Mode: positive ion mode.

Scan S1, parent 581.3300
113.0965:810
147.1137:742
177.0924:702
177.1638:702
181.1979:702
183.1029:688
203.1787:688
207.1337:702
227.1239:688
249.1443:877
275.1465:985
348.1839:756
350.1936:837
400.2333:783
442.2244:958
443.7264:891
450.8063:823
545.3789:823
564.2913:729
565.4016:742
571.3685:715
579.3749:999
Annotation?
Ion formula probably C29H50NaO10+. Another ion of the same compound would help confirm this. Eluted at 6.6 min.

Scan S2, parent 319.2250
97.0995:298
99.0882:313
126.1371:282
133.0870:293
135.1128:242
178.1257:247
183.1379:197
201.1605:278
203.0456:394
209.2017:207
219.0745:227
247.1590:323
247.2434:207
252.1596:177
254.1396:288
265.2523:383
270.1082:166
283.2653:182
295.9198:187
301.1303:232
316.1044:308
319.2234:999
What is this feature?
Ion formula C18H32NaO3+; adduct and structure open. Another ion of the same compound would help confirm this. Some main peaks are unassigned, so the spectrum may be mixed. Eluted at 6.6 min.

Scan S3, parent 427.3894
115.0329:54
149.1363:53
166.1581:53 = C11H20N+
207.0736:58
215.1405:50
217.1777:65
221.1359:115
246.2908:58
306.1600:70
311.2736:50
315.1506:61
323.3949:56
324.3273:999 = C21H42NO+
324.3648:100
325.3274:199
326.3315:66
397.2164:52
407.2274:53
409.3201:63
417.8139:54
418.3301:62
427.3874:263 = C25H51N2O3+ (precursor)
Best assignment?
Likely formula C25H50N2O3 ([M+H]+, ion C25H51N2O3+). Eluted at 6.6 min.
Chance of each structure for C25H50N2O3 [M+H]+: carboxymethyl-dimethyl-[3-(octadecanoylamino)propyl]azanium, CCCCCCCCCCCCCCCCCC(=O)NCCC[N+](C)(C)CC(=O)[O-] 0.29 | CC(C)CCCCCCCCCCCCCCC(=O)NCCC[N+](C)(C)CC(=O)[O-] 0.05 | not listed 0.66

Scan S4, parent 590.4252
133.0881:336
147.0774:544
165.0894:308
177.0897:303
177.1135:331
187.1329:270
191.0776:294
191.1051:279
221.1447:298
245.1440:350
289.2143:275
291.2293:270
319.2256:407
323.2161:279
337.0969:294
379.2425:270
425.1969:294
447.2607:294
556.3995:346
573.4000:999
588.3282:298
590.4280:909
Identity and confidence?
Ion formula probably C31H60NO9+. Eluted at 6.7 min.

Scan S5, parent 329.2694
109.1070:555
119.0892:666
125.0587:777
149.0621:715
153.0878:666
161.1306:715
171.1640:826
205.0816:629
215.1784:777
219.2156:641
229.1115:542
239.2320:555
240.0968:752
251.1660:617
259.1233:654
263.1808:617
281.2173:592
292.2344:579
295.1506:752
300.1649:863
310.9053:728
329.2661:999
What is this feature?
Ion formula C19H37O4+; adduct and structure open. A better scan would help confirm this. Some main peaks are unassigned, so the spectrum may be mixed. Eluted at 6.7 min.

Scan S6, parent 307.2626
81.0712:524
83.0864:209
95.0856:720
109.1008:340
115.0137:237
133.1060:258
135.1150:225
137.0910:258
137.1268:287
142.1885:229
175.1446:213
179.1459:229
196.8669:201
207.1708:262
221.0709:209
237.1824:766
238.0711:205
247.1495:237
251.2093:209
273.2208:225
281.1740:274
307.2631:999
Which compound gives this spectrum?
Ion formula C20H35O2+; adduct and structure open. Some main peaks are unassigned, so the spectrum may be mixed. Eluted at 6.7 min.

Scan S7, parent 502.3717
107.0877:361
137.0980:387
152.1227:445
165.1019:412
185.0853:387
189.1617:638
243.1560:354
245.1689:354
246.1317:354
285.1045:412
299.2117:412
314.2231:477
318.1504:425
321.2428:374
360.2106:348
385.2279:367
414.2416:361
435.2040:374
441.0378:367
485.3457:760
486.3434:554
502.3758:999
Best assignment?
Ion formula probably C27H52NO7+. A better scan would help confirm this. Some main peaks are unassigned, so the spectrum may be mixed. Eluted at 6.7 min.

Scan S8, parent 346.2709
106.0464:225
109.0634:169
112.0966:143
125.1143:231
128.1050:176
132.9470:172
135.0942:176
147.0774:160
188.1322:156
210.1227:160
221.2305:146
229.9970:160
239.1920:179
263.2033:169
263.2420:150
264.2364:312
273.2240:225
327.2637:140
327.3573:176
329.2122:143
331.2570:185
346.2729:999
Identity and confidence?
Ion formula C20H37NNaO2+; adduct and structure open. Another ion of the same compound would help confirm this. Some main peaks are unassigned, so the spectrum may be mixed. Eluted at 6.7 min.

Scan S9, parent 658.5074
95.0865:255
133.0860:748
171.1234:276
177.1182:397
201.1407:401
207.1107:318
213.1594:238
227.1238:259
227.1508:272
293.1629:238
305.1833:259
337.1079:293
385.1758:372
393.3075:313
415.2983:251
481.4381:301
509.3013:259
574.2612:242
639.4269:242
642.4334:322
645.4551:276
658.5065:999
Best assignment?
Ion formula probably C33H72NO11+. A better scan would help confirm this. Eluted at 6.8 min.

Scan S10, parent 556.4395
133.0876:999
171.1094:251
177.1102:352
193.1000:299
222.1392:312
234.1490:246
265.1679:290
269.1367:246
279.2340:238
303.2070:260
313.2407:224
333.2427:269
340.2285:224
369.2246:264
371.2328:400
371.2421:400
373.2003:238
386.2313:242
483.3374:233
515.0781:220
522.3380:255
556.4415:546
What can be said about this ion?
Ion formula probably C28H62NO9+. Some main peaks are unassigned, so the spectrum may be mixed. Eluted at 6.8 min.

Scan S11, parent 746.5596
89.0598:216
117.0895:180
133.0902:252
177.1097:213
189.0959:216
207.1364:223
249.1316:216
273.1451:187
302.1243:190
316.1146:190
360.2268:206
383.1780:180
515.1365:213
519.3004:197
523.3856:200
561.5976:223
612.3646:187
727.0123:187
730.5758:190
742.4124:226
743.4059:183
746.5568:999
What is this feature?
Ion formula probably C37H80NO13+. A better scan would help confirm this. Eluted at 6.8 min.

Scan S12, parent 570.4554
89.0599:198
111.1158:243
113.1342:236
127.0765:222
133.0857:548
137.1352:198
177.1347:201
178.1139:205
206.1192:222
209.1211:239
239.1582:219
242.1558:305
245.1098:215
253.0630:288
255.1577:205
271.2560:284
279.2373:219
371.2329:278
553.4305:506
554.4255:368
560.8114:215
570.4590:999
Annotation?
Losses from the precursor: NH3 to 553.4305. Fragments with one fitting formula: 111.1158 C8H15+, 89.0599 C4H9O2+. Commonly read as 89.0599 (polyethylene glycol unit), though other structures fit. No formula scored well. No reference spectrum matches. Eluted at 6.8 min.

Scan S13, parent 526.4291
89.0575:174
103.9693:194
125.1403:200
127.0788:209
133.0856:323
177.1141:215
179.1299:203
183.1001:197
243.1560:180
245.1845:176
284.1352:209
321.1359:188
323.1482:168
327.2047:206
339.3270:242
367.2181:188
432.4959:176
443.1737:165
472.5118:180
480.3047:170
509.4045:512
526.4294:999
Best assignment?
Ion formula probably C27H60NO8+. A better scan would help confirm this. Some main peaks are unassigned, so the spectrum may be mixed. Eluted at 6.8 min.

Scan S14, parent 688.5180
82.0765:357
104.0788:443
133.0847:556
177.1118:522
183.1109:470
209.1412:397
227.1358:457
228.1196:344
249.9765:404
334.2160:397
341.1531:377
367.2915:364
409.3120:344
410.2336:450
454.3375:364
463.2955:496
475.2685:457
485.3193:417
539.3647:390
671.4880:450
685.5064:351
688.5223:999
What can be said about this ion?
Ion formula probably C34H74NO12+. A better scan would help confirm this. Eluted at 6.8 min.

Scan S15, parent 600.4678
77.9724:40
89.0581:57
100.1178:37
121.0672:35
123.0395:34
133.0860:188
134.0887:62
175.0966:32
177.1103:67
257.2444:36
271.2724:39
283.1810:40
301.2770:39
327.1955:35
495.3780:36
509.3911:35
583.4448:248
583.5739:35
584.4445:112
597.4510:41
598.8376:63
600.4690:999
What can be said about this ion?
[M+NH4]+ of C30H62O10; a weak lead is Polidocanol, CCCCCCCCCCCCOCCOCCOCCOCCOCCOCCOCCOCCOCCO or something close to it. Eluted at 6.9 min.

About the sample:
Source given for the study: Homo sapiens
MS platform: maXis
Preparation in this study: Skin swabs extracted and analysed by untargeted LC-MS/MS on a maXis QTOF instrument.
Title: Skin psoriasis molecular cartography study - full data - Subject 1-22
